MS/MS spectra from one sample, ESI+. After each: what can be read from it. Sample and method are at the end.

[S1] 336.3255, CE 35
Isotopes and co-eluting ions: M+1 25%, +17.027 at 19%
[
(69.0706,850) "C5H9+"
(81.0705,917) "C6H9+"
(83.0861,673) "C6H11+"
(95.0861,999) "C7H11+"
(97.1017,498) "C7H13+"
(109.1016,559) "C8H13+"
(123.1170,540) "C9H15+"
(135.1172,510) "C10H15+"
(191.0771,538)
(319.2999,841) "C22H39O+ loss of NH3"
]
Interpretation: A weak lead: FA 22:2 amide, C22H41NO, [M+H]+. Retention time: 15.6 min.

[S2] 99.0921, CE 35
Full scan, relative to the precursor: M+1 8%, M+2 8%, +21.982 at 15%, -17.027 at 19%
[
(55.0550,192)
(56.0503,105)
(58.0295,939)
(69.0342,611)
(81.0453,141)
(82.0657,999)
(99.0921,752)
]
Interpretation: Precursor loses NH3 to 82.0657. Fragments with one fitting formula: 82.0657 C5H8N+. Retention time: 15.6 min.

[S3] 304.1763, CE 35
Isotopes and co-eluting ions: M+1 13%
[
(98.0606,62) "C5H8NO+"
(113.0599,51) "C6H9O2+"
(213.1233,106) "C8H15N5O2+•"
(217.1335,247) "C13H17N2O+ loss of C2H5N3O"
(240.1453,47) "C10H18N5O2+ loss of C5H4"
(244.1445,45) "C14H18N3O+ loss of CH4N2O"
(245.1284,999) "C14H17N2O2+ loss of CH5N3"
(246.1317,45)
(287.1501,143) "C15H19N4O2+ loss of NH3"
(304.1766,679) "precursor"
]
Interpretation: [M+H]+ of C15H21N5O2; probably N=C(N)NCCCC1NC(=O)C(Cc2ccccc2)NC1=O or a near isomer. Retention time: 15.6 min.
Possible structures for C15H21N5O2 [M+H]+ (probability): N=C(N)NCCCC1NC(=O)C(Cc2ccccc2)NC1=O (0.74) | other (0.26)

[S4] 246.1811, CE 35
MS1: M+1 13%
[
(58.0658,73) "C3H8N+"
(70.0657,67) "C4H8N+"
(100.0761,666) "C5H10NO+"
(116.0709,70) "C5H10NO2+"
(117.1025,189) "C5H13N2O+"
(118.0863,78) "C5H12NO2+"
(158.0925,56) "C6H12N3O2+ loss of C5H12O"
(175.1190,507)
(229.1294,59)
(246.1812,999) "precursor"
]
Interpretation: Ion C11H24N3O3+, likely [M+H]+ of C11H23N3O3; structure open. Retention time: 15.6 min.

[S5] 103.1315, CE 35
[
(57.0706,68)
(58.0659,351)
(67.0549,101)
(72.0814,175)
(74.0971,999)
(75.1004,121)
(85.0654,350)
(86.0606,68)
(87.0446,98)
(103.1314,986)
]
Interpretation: No annotation. Retention time: 15.6 min.

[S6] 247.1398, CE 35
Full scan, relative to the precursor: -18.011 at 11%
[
(58.0659,90) "C3H8N+"
(60.0563,129)
(70.0658,135) "C4H8N+"
(100.0761,616) "C5H10NO+"
(116.0709,160) "C5H10NO2+"
(117.1025,178) "C5H13N2O+"
(130.0974,86) "C5H12N3O+"
(158.0922,104) "C6H12N3O2+ loss of C3H7NO2"
(175.1189,999) "C6H15N4O2+ loss of C3H4O2"
(229.1295,80) "C9H17N4O3+ loss of H2O"
]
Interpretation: Ion C9H19N4O4+, likely [M+H]+ of C9H18N4O4; structure open. Retention time: 15.6 min.

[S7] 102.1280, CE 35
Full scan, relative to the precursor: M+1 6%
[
(57.0707,8) "C4H9+ loss of C2H7N"
(58.0659,44) "C3H8N+ loss of C3H8"
(67.0550,15)
(72.0815,24) "C4H10N+ loss of C2H6"
(74.0971,149) "C4H12N+ loss of C2H4"
(84.0812,17)
(85.0653,84)
(102.1281,999) "precursor"
]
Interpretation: [M+H]+ of C6H15N; best candidate, uncertain: Triethylamine, CCN(CC)CC. Class: Organonitrogen compounds. Retention time: 15.6 min.
Possible structures for C6H15N [M+H]+ (probability): Triethylamine, CCN(CC)CC (0.51) | other (0.49)

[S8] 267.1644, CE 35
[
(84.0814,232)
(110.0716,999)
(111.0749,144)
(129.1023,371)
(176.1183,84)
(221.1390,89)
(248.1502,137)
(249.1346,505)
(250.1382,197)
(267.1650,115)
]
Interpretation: The ion is C12H20N5O2+. What was isolated is the M+1 isotope of that ion. Retention time: 15.6 min.

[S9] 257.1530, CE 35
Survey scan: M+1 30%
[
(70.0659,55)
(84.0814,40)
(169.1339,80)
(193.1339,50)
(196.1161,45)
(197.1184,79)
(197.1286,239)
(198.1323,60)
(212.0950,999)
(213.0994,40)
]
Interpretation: Precursor loses C2H7N to 212.0950. Retention time: 15.6 min.

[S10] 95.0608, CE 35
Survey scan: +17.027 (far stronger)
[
(68.0502,176) "C4H6N+ loss of HCN"
(74.9536,27)
(82.0849,28)
(95.0609,999) "precursor"
]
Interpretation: Ion formula probably C5H7N2+. Retention time: 15.6 min.
Possible structures for C5H6N2 [M+H]+ (probability): 2-methylpyrazine, Cc1cnccn1 (0.35) | other (0.65)

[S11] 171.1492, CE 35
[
(64.9617,24)
(72.0450,187) "C3H6NO+ loss of C6H13N"
(83.0860,68) "C6H11+ loss of C3H8N2O"
(89.0715,298) "C3H9N2O+ loss of C6H10"
(112.0878,24)
(125.1075,999) "C7H13N2+ loss of C2H6O"
(126.0917,22)
(142.0864,28)
(154.0864,56)
(171.1492,497) "precursor"
]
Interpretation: Ion C9H19N2O+, likely [M+H]+ of C9H18N2O; structure open. The spectrum may be mixed. Retention time: 15.7 min.

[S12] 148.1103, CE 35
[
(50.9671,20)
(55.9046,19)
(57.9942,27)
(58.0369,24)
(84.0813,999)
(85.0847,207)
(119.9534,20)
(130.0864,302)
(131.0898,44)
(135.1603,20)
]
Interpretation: Fragments with one fitting formula: 84.0813 C5H10N+. Often a marker: 84.0813 (lysine or pipecolate immonium); isomers are possible. The spectrum may be mixed. Retention time: 15.7 min.

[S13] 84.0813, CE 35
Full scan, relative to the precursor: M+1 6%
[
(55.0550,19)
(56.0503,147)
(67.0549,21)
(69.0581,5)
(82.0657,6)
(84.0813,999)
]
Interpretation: Precursor loses NH3 to 67.0549, C2H4 to 56.0503. Fragments with one fitting formula: 67.0549 C5H7+. Retention time: 15.7 min.

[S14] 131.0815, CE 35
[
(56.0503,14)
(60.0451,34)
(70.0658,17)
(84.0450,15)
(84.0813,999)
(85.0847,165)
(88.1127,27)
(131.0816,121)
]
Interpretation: The ion is C5H11N2O2+. The spectrum may be mixed. Retention time: 15.7 min.

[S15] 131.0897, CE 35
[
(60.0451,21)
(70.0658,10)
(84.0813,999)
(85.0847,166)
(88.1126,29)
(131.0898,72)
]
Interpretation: Ion C6H12NO2+, likely [M+H]+ of C6H11NO2; structure open. What was isolated is the M+1 isotope of that ion. The spectrum may be mixed. Retention time: 15.7 min.

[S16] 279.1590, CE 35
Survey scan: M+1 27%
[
(53.9617,19)
(57.0707,37)
(65.0069,15)
(70.0658,18)
(116.0707,30)
(133.0974,37)
(149.0233,999) "C8H5O3+"
(150.0266,25)
(229.2822,15)
(267.0390,15)
]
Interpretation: Ion C16H23O4+, likely [M+H]+ of C16H22O4; structure open. A better scan would help confirm this. Retention time: 15.7 min.
Possible structures for C16H22O4 [M+H]+ (probability): Dibutyl phthalate, CCCCOC(=O)c1ccccc1C(=O)OCCCC (0.47) | Diisobutyl phthalate, CC(C)COC(=O)c1ccccc1C(=O)OCC(C)C (0.14) | MEHP, CCCCC(CC)COC(=O)c1ccccc1C(=O)O (0.05) | other (0.34)

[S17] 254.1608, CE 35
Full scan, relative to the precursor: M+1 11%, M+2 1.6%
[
(123.0555,14)
(125.0711,29)
(166.1337,16)
(167.1179,96) "C9H15N2O+ loss of C2H5N3O"
(194.1288,180) "C10H16N3O+ loss of CH4N2O"
(195.1128,999) "C10H15N2O2+ loss of CH5N3"
(196.1165,38)
(220.1078,14)
(237.1345,53) "C11H17N4O2+ loss of NH3"
(254.1610,839) "precursor"
]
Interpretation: [M+H]+ of C11H19N5O2; a weak lead is Verpacamide A, NC(N)=NCCCC1NC(=O)C2CCCN2C1=O or something close to it. Retention time: 15.7 min.
Possible structures for C11H19N5O2 [M+H]+ (probability): Verpacamide A, NC(N)=NCCCC1NC(=O)C2CCCN2C1=O (0.60) | other (0.40)

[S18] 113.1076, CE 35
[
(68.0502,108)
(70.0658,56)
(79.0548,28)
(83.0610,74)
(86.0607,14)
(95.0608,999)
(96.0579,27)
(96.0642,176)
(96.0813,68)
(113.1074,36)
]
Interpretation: Ion C6H13N2+, likely [M+H]+ of C6H12N2; structure open. Much of the strong signal is not assigned to this ion. The spectrum may be mixed. Retention time: 15.7 min.

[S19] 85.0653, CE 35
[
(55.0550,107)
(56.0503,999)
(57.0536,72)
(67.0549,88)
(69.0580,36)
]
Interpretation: Fragments with one fitting formula: 67.0549 C5H7+. The spectrum may be mixed. Retention time: 15.7 min.

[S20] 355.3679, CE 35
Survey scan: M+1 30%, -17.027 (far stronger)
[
(69.0706,353) "C5H9+"
(81.0703,359) "C6H9+"
(83.0861,648) "C6H11+"
(95.0861,333) "C7H11+"
(97.1016,601) "C7H13+"
(111.0808,352) "C7H11O+"
(135.1172,319) "C10H15+"
(303.3049,443)
(304.8772,955)
(338.3417,999) "C22H44NO+ loss of NH3"
]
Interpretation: Ion C22H47N2O+, likely [M+NH4]+ of C22H43NO; structure open. Retention time: 15.7 min.

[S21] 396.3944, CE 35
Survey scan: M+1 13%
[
(59.0611,999) "C2H7N2+"
(59.9536,100)
(73.0287,80)
(120.1601,95)
(124.1279,99)
(150.8194,91)
(282.2503,99)
]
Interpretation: Ion formula probably C24H50N3O+. This ion alone may not settle the call. Retention time: 15.7 min.

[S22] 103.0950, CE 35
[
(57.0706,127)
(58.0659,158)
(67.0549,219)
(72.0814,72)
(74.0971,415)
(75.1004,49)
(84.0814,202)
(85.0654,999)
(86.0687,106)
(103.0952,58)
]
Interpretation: The ion is C5H12NO+. What was isolated is the M+1 isotope of that ion. The spectrum may be mixed. Retention time: 15.7 min.

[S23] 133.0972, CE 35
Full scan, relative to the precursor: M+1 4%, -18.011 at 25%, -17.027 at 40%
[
(55.0550,54) "C4H7+ loss of CH6N2O2"
(70.0658,999) "C4H8N+ loss of CH5NO2"
(84.0815,24)
(88.0220,21)
(98.0605,72) "C5H8NO+ loss of H2O + NH3"
(110.0716,94)
(115.0869,85) "C5H11N2O+ loss of H2O"
(116.0709,555) "C5H10NO2+ loss of NH3"
(122.0715,33)
(125.0708,32)
]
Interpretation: Likely Ornithine, NCCCC(N)C(=O)O (C5H12N2O2, [M+H]+). Class: Carboxylic acids and derivatives. Retention time: 15.7 min.
Possible structures for C5H12N2O2 [M+H]+ (probability): Ornithine, NCCCC(N)C(=O)O (0.81) | other (0.19)

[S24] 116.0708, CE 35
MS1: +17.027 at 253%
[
(55.0549,12)
(56.0503,14)
(70.0658,999) "C4H8N+ loss of CH2O2"
(71.0692,32)
(82.0657,15)
(97.0763,15)
(98.0606,33)
(99.0922,33)
(100.0762,122)
(116.0709,307) "precursor"
]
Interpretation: Ion C5H10NO2+, likely [M+H]+ of C5H9NO2; structure open. Retention time: 15.7 min.
Possible structures for C5H9NO2 [M+H]+ (probability): Proline, O=C(O)C1CCCN1 (0.22) | other (0.78)

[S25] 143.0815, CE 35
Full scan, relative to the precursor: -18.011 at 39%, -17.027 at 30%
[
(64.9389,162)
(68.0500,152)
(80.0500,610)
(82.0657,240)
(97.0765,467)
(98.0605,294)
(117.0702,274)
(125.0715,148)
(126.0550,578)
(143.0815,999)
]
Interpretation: Precursor loses NH3 to 126.0550, CH3NO to 98.0605, CH2O2 to 97.0765, C2H5NO2 to 68.0500. Formula candidates: C6H11N2O2+ (51% of fragment height). Top candidate: [M+H]+ of C6H10N2O2. If C6H11N2O2+: assigned ions: 126.0550 C6H8NO2+, 125.0715 C6H9N2O+, 98.0605 C5H8NO+, 97.0765 C5H9N2+, 82.0657 C5H8N+, 80.0500 C5H6N+, 68.0500 C4H6N+. Retention time: 15.7 min.

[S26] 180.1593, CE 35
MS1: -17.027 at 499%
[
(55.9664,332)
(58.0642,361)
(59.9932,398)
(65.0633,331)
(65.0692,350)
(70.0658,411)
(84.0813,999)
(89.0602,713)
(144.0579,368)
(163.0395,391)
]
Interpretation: Ion formula probably C8H22NO3+. Much of the strong signal is not assigned to this ion. Retention time: 15.7 min.

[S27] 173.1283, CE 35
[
(57.9111,132)
(65.0371,142)
(70.0659,408) "C4H8N+"
(84.0814,999) "C5H10N+ loss of C3H7NO2"
(114.0551,251) "C5H8NO2+ loss of C3H9N"
(126.1110,189)
(128.0708,395) "C6H10NO2+ loss of C2H7N"
(130.0864,407) "C6H12NO2+ loss of C2H5N"
(156.1022,233) "C8H14NO2+ loss of NH3"
(173.1287,322) "precursor"
]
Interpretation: Ion C8H17N2O2+, likely [M+H]+ of C8H16N2O2; structure open. Retention time: 15.8 min.

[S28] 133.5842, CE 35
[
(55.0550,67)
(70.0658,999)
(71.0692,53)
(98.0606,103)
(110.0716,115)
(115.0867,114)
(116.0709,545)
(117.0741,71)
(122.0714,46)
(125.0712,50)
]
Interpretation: Unknown. The spectrum may be mixed. Retention time: 15.8 min.

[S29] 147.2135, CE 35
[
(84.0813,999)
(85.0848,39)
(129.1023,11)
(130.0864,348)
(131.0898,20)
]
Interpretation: No annotation. The spectrum may be mixed. Retention time: 15.8 min.

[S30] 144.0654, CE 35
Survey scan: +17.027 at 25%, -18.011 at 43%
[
(59.9337,122)
(70.0658,135) "C4H8N+ loss of C2H2O3"
(80.0500,385) "C5H6N+ loss of CH2O2 + H2O"
(82.0657,210) "C5H8N+ loss of CH2O3"
(97.0766,166)
(98.0604,456) "C5H8NO+ loss of CH2O2"
(100.0398,174) "C4H6NO2+ loss of C2H4O"
(117.0701,472)
(126.0551,999) "C6H8NO2+ loss of H2O"
(144.0658,867) "precursor"
]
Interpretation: Ion C6H10NO3+, likely [M+H]+ of C6H9NO3; structure open. Retention time: 15.8 min.

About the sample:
Source: Bacteroides thetaiotaomicron
Mass spectrometer: Thermo Q-Exactive HF
Preparation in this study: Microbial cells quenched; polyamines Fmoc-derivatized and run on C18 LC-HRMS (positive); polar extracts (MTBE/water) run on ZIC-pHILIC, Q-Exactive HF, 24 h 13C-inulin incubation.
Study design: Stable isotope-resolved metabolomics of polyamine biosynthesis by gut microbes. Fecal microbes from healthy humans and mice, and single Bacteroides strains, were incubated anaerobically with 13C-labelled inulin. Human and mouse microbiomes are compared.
Run details: material: microbial cells; treatment: 13C-labelled inulin tracer; time: 24 h; method: HILIC-HRMS; strain: ATCC 29148
Data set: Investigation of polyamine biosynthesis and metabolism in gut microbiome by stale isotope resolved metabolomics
